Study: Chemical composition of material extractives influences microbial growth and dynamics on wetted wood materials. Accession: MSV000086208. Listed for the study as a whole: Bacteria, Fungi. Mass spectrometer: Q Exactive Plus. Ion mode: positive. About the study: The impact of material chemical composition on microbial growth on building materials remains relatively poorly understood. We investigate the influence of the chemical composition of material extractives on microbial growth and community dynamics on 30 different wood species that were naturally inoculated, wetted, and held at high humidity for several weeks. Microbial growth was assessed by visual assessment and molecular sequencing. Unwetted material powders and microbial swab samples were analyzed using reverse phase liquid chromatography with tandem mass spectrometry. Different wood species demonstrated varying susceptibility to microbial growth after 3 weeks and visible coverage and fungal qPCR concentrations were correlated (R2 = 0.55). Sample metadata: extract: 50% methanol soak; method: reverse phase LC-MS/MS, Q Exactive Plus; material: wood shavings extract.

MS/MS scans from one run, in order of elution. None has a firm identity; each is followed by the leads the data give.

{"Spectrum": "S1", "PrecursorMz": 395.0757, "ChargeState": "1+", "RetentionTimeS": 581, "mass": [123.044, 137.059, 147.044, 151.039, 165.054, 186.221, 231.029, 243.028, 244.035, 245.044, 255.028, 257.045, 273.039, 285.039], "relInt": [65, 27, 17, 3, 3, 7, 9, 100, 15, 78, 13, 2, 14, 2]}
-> Ion C21H15O8+, likely [M+H]+ of C21H14O8; structure open.
Ranked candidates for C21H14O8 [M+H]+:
  O=C1c2c(O)cc3oc4cc(O)c(O)cc4c3c2OC1Cc1ccc(O)c(O)c1 (0.06)
  O=C1c2c(cc3oc4cc(O)c(O)cc4c3c2O)OC1Cc1ccc(O)c(O)c1 (0.04)
  other (0.90)
Peak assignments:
  123.044 = C7H7O2+
  147.044 = C9H7O2+
  231.029 = C12H7O5+
  243.028 = C13H7O5+
  244.035 = C13H8O5+•
  245.044 = C13H9O5+
  273.039 = C14H9O6+

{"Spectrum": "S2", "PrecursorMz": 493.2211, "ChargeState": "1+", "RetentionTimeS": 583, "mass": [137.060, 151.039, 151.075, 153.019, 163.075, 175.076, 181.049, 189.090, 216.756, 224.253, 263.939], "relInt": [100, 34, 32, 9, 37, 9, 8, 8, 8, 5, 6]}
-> Ion formula probably C29H33O7+. Another ion of the same compound would help confirm this.
Peak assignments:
  137.060 = C8H9O2+
  151.039 = C8H7O3+
  151.075 = C9H11O2+
  153.019 = C7H5O4+
  163.075 = C10H11O2+
  175.076 = C11H11O2+
  181.049 = C9H9O4+
  189.090 = C12H13O2+

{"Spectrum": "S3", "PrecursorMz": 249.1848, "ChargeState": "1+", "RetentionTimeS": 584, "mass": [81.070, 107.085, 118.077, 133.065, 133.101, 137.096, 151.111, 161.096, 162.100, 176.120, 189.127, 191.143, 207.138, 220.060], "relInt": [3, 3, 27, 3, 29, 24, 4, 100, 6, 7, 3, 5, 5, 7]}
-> Ion C16H25O2+, likely [M+H]+ of C16H24O2; structure open.
Peak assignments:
  118.077 = C9H10+•
  133.101 = C10H13+
  137.096 = C9H13O+
  161.096 = C11H13O+
  191.143 = C13H19O+
  207.138 = C13H19O2+

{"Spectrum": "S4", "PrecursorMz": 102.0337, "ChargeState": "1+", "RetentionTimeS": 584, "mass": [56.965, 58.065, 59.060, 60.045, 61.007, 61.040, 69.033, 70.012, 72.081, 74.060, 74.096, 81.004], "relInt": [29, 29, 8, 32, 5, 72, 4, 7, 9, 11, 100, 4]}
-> Unknown.

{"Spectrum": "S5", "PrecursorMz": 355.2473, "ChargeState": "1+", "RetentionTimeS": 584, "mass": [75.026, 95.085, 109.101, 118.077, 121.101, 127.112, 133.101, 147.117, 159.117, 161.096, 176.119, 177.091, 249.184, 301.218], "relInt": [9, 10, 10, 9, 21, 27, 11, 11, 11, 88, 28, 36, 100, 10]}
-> Ion C20H35O5+, likely [M+H]+ of C20H34O5; structure open.
Peak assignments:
  95.085 = C7H11+
  109.101 = C8H13+
  121.101 = C9H13+
  127.112 = C8H15O+
  133.101 = C10H13+
  147.117 = C11H15+
  159.117 = C12H15+
  161.096 = C11H13O+
  176.119 = C12H16O+•
  177.091 = C11H13O2+
  249.184 = C16H25O2+

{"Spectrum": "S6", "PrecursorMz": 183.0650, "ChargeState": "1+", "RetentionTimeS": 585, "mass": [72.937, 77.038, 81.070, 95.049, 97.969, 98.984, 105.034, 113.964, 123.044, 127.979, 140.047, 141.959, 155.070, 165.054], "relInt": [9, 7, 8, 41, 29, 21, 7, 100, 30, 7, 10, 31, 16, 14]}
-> Ion formula C9H11O4+; adduct and structure open. May be an in-source fragment. Much of the strong signal is not assigned to this ion.

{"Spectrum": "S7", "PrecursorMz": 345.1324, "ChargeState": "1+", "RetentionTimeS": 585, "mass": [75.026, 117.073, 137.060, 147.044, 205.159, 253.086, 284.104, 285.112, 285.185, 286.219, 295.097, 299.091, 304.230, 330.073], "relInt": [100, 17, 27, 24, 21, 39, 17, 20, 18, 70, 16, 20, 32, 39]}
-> Ion formula probably C19H21O6+.

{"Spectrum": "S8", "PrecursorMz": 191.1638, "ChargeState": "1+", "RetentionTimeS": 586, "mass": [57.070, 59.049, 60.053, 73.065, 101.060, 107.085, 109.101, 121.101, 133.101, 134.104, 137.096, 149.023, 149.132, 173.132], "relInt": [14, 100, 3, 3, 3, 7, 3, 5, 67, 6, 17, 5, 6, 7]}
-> Ion C10H23O3+, likely [M+H]+ of C10H22O3; structure open. Class: Organooxygen compounds.
Peak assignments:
  57.070 = C4H9+
  59.049 = C3H7O+
  107.085 = C8H11+
  121.101 = C9H13+

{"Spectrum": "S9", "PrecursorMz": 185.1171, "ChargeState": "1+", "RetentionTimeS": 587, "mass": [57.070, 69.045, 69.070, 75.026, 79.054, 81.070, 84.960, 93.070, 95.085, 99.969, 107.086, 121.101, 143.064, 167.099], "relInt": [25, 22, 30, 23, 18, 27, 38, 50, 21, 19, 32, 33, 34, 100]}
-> Ion C10H17O3+, likely [M+H]+ of C10H16O3; structure open.
Peak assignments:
  57.070 = C4H9+
  69.070 = C5H9+
  79.054 = C6H7+
  81.070 = C6H9+
  93.070 = C7H9+
  95.085 = C7H11+
  107.086 = C8H11+
  121.101 = C9H13+

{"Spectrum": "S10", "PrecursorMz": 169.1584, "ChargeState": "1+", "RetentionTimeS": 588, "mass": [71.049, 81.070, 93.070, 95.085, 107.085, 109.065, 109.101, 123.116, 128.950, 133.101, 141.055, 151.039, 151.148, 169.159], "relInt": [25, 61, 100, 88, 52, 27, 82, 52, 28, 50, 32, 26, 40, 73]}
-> Ion C11H21O+, likely [M+H]+ of C11H20O; structure open.
Ranked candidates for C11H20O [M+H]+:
  4,8-Dimethylnona-3,7-dien-2-ol, CC(C)=CCCC(C)=CC(C)O (0.09)
  5,7-dimethylnon-5-en-2-one, CCC(C)C=C(C)CCC(C)=O (0.07)
  6,8-dimethylnon-5-en-2-one, CC(=O)CCC=C(C)CC(C)C (0.06)
  5-methyldec-5-en-2-one, CCCCC=C(C)CCC(C)=O (0.06)
  other (0.72)
Peak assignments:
  71.049 = C4H7O+
  81.070 = C6H9+
  95.085 = C7H11+
  107.085 = C8H11+
  109.101 = C8H13+
  123.116 = C9H15+
  151.148 = C11H19+
  169.159 = C11H21O+ (precursor)

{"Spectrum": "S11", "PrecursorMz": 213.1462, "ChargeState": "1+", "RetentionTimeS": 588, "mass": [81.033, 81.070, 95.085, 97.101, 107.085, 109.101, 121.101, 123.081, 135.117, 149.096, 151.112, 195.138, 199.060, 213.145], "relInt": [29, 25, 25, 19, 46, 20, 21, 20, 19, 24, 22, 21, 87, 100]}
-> Ion formula C10H22NaO3+; adduct and structure open. Another ion of the same compound would help confirm this.

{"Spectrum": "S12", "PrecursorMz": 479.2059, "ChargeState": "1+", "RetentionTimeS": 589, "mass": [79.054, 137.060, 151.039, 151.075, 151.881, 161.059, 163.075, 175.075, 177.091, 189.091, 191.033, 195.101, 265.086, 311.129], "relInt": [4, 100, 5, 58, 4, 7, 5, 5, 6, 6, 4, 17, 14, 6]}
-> Ion formula probably C28H31O7+.
Peak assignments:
  79.054 = C6H7+
  137.060 = C8H9O2+
  151.039 = C8H7O3+
  151.075 = C9H11O2+
  161.059 = C10H9O2+
  163.075 = C10H11O2+
  175.075 = C11H11O2+
  177.091 = C11H13O2+
  189.091 = C12H13O2+
  191.033 = C10H7O4+
  195.101 = C11H15O3+
  265.086 = C17H13O3+
  311.129 = C19H19O4+

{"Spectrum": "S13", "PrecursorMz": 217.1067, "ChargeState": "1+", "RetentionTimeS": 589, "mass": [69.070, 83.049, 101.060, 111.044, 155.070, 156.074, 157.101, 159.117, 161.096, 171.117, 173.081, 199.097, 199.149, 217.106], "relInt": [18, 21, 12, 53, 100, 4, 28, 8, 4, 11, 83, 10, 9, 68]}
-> Ion C10H17O5+, likely [M+H]+ of C10H16O5; structure open.
Ranked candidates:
  Lactone G (AA-DEG), O=C1CCCCC(=O)OCCOCCO1 as [M+H]+ (0.30)
  bis(2-hydroxyethyl) hexanedioate, O=C(CCCCC(=O)OCCO)OCCO as [M+H-H2O]+ (0.10)
  6-[2-(2-hydroxyethoxy)ethoxy]-6-oxohexanoic acid, O=C(O)CCCCC(=O)OCCOCCO as [M+H-H2O]+ (0.09)
  other (0.51)
Peak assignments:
  69.070 = C5H9+
  83.049 = C5H7O+
  101.060 = C5H9O2+
  111.044 = C6H7O2+
  155.070 = C8H11O3+
  173.081 = C8H13O4+
  199.097 = C10H15O4+
  217.106 = C10H17O5+ (precursor)

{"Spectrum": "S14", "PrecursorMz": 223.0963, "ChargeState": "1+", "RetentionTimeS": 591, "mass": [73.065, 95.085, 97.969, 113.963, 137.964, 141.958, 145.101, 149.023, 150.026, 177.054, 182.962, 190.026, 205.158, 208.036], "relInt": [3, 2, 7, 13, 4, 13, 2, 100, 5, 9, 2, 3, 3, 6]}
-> Tentatively Diethyl phthalate, CCOC(=O)c1ccccc1C(=O)OCC (C12H14O4, [M+H]+). Class: Benzene and substituted derivatives.
Ranked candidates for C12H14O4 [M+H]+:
  Diethyl phthalate, CCOC(=O)c1ccccc1C(=O)OCC (0.58)
  other (0.42)
Peak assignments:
  149.023 = C8H5O3+
  177.054 = C10H9O3+

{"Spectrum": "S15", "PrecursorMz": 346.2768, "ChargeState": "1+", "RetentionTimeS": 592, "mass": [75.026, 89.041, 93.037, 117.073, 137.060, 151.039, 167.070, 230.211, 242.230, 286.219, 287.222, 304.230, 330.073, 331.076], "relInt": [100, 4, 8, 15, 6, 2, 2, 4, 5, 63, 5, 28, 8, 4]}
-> Mass differences fit C3H6 to 304.230. Ranked ion formulas (unconfirmed): C19H40NO2S+ 0.13.

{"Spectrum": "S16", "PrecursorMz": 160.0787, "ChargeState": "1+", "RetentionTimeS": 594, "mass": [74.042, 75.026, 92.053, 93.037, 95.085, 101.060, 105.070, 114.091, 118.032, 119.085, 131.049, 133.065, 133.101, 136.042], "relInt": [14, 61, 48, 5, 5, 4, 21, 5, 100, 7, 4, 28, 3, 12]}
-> Ion formula probably C7H14NOS+.
Peak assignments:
  75.026 = C3H7S+
  92.053 = C3H10NS+
  93.037 = C3H9OS+
  95.085 = C7H11+
  114.091 = C6H12NO+
  118.032 = C4H8NOS+

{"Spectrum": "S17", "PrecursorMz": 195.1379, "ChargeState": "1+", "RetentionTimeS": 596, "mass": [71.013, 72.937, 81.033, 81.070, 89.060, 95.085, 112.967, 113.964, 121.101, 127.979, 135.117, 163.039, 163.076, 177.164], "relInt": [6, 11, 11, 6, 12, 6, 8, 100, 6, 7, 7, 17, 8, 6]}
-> Ion C12H19O2+, likely [M+H]+ of C12H18O2; structure open. Much of the strong signal is not assigned to this ion.

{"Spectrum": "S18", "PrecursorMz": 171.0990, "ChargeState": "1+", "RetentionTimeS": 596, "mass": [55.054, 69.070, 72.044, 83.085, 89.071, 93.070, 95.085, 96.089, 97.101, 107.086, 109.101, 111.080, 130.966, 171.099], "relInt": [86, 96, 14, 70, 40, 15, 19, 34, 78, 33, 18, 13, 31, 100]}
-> Ion C7H16NaO3+, likely [M+Na]+ of C7H16O3; structure open. Class: Organooxygen compounds. Another ion of the same compound would help confirm this.
Peak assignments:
  55.054 = C4H7+
  69.070 = C5H9+
  83.085 = C6H11+
  93.070 = C7H9+
  95.085 = C7H11+
  97.101 = C7H13+
  111.080 = C7H11O+
  171.099 = C7H16NaO3+ (precursor)

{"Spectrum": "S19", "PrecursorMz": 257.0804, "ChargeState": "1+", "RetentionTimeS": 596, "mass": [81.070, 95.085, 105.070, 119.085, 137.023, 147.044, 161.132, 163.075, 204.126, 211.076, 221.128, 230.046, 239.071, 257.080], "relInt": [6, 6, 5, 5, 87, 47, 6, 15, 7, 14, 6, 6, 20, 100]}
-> [M+H]+ of C15H12O4; a weak lead is isoliquiritigenin, O=C(C=Cc1ccc(O)cc1)c1ccc(O)cc1O or something close to it.
Ranked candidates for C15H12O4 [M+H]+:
  isoliquiritigenin, O=C(C=Cc1ccc(O)cc1)c1ccc(O)cc1O (0.18)
  O=C1C(=C2C=CC(O)=CC2)COc2cc(O)ccc21 (0.09)
  Liquiritigenin, O=C1CC(c2ccc(O)cc2)Oc2cc(O)ccc21 (0.08)
  other (0.65)
Peak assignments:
  105.070 = C8H9+
  137.023 = C7H5O3+
  147.044 = C9H7O2+
  211.076 = C14H11O2+
  239.071 = C15H11O3+
  257.080 = C15H13O4+ (precursor)

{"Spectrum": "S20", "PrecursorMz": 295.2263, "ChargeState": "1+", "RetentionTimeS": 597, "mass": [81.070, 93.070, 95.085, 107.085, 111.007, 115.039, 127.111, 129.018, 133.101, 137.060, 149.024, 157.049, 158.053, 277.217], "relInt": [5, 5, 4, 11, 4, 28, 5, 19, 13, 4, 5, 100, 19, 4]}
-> Ion formula C18H31O3+; adduct and structure open. Much of the strong signal is not assigned to this ion.

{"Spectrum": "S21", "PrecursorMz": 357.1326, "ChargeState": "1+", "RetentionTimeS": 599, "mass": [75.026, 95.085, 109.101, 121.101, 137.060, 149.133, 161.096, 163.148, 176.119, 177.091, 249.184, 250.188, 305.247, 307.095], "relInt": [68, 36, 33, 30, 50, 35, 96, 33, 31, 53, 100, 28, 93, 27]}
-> Ion C20H21O6+, likely [M+H]+ of C20H20O6; structure open.
Ranked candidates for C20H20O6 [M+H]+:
  Balanophonin, COc1cc(C2Oc3c(OC)cc(C=CC=O)cc3C2CO)ccc1O (0.21)
  Acutissimalignan b, COc1cc(C=C2C(=O)OCC2Cc2ccc(O)c(OC)c2)ccc1O (0.04)
  Conidendrin, COc1cc(C2c3cc(O)c(OC)cc3CC3C(=O)OCC32)ccc1O (0.03)
  COc1cc2c(cc1O)-c1c(OC)cc(C=CC=O)cc1C(CO)C2O (0.03)
  other (0.69)
Peak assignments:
  95.085 = C7H11+
  109.101 = C8H13+
  121.101 = C9H13+
  137.060 = C8H9O2+
  161.096 = C11H13O+
  176.119 = C12H16O+•
  177.091 = C11H13O2+
  307.095 = C19H15O4+

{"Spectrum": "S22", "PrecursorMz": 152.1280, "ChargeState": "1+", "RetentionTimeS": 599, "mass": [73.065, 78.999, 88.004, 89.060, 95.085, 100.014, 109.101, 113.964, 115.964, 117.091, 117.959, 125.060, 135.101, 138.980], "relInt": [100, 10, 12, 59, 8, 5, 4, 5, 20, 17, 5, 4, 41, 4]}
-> Tentatively 2-(2-Ethoxyethoxy)ethanol, CCOCCOCCO (C6H14O3, [M+NH4]+).
Ranked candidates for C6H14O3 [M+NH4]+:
  2-(2-Ethoxyethoxy)ethanol, CCOCCOCCO (0.58)
  other (0.42)
Peak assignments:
  73.065 = C4H9O+
  89.060 = C4H9O2+
  117.091 = C6H13O2+
  135.101 = C6H15O3+

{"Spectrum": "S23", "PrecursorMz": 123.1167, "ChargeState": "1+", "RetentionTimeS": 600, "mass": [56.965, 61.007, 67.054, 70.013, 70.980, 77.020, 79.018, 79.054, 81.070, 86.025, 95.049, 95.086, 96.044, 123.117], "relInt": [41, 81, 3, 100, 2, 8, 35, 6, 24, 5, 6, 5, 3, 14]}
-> Ion formula C9H15+; adduct and structure open. May be an in-source fragment. Much of the strong signal is not assigned to this ion.

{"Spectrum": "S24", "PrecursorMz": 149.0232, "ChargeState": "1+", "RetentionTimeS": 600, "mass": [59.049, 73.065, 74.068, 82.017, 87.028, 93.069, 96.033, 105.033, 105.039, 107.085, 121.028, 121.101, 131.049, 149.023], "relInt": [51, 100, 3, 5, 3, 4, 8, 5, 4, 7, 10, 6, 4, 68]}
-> Ion formula probably C8H5O3+. A better scan would help confirm this. Much of the strong signal is not assigned to this ion.

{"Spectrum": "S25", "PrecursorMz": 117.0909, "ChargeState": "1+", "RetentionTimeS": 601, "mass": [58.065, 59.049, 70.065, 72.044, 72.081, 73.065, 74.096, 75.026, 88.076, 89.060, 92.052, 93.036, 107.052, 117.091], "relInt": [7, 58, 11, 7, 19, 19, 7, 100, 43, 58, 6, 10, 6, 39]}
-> The ion at 59.049 would be the monomer if this is a proton-bound dimer. Mass differences fit C2H4 to 89.060. Low-mass fragments fit 89.060 C4H9O2+, 88.076 C4H10NO+, 72.081 C4H10N+, 72.044 C3H6NO+, 70.065 C4H8N+, 59.049 C3H7O+, 58.065 C3H8N+.

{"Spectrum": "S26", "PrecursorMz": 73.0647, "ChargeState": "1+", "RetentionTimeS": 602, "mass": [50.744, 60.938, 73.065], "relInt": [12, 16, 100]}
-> Ion formula C4H9O+; adduct and structure open. A better scan would help confirm this.

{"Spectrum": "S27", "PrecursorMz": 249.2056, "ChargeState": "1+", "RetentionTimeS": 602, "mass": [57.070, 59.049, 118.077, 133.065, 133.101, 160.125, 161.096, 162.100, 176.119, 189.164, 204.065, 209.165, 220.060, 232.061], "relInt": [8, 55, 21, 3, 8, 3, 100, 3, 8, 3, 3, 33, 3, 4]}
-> Low-mass fragments fit 59.049 C3H7O+, 57.070 C4H9+.

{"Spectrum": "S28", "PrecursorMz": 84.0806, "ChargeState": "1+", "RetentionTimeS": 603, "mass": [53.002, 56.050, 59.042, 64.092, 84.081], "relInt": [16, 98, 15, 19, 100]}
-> Ion formula C5H10N+; adduct and structure open. A better scan would help confirm this.
Ranked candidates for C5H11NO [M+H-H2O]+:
  N-Butylformamide, CCCCNC=O (0.25)
  Isovaleramide, CC(C)CC(N)=O (0.09)
  N-Isobutylformamide, CC(C)CNC=O (0.06)
  N-propylacetamide, CCCNC(C)=O (0.04)
  Pentanamide, CCCCC(N)=O (0.04)
  other (0.52)
Peak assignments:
  56.050 = C3H6N+
  84.081 = C5H10N+ (precursor)

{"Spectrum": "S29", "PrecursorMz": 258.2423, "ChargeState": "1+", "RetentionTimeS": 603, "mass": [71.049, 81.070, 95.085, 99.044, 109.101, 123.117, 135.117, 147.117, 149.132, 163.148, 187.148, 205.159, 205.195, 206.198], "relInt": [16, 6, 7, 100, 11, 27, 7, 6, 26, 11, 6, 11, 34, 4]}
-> Tentatively CC(C)(O)C1CCC2(C)CCCC(C)(O)C2C1 (C15H28O2, [M+NH4]+).
Ranked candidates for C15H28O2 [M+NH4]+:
  CC(C)(O)C1CCC2(C)CCCC(C)(O)C2C1 (0.61)
  Auberganol, CC1C(O)CCC2(C)CCC(C(C)(C)O)CC12 (0.05)
  Cyclonerodiol, CC(C)=CCCC(C)(O)C1CCC(C)(O)C1C (0.04)
  other (0.30)
Peak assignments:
  71.049 = C4H7O+
  81.070 = C6H9+
  95.085 = C7H11+
  99.044 = C5H7O2+
  109.101 = C8H13+
  123.117 = C9H15+
  135.117 = C10H15+
  163.148 = C12H19+
  205.195 = C15H25+
